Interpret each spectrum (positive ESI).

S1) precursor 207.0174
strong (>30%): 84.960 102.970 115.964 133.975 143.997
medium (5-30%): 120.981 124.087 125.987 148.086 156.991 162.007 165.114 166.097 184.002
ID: Reads as inorganic or metal-containing ion. Elutes at 9.0 min.

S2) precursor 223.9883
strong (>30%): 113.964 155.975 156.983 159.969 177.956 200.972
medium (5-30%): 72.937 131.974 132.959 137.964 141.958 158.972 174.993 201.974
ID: Reads as inorganic or metal-containing ion. Elutes at 9.1 min.

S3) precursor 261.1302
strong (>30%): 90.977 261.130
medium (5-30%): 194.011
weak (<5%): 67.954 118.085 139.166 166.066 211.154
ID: The ion is C10H22NaO6+. Another ion of the same compound would help confirm this. Elutes at 9.1 min.

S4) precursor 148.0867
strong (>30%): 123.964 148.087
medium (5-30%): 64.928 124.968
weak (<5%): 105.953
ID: Best ion formula, uncertain: C8H10N3+. This scan alone may not settle the call. Much of the strong signal is not assigned to this ion. Elutes at 9.0 min.

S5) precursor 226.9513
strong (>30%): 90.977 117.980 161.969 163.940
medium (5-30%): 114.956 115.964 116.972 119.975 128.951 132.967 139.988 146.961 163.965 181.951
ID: Reads as inorganic or metal-containing ion. Elutes at 9.0 min.

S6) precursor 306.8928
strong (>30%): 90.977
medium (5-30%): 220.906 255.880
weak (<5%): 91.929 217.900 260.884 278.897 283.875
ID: Reads as inorganic or metal-containing ion. Elutes at 9.1 min.

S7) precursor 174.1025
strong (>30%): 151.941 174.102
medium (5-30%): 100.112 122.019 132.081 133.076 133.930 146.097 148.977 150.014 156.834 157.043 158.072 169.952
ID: Best ion formula, uncertain: C10H12N3+. Another ion of the same compound would help confirm this. Elutes at 9.0 min.

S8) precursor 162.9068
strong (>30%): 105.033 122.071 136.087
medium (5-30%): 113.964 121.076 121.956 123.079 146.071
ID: Formula: undetermined. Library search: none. Elutes at 9.1 min.

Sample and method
Acquired on: Q Exactive
Run type: blank
Method: Luna 1.6 um C18 PS
Data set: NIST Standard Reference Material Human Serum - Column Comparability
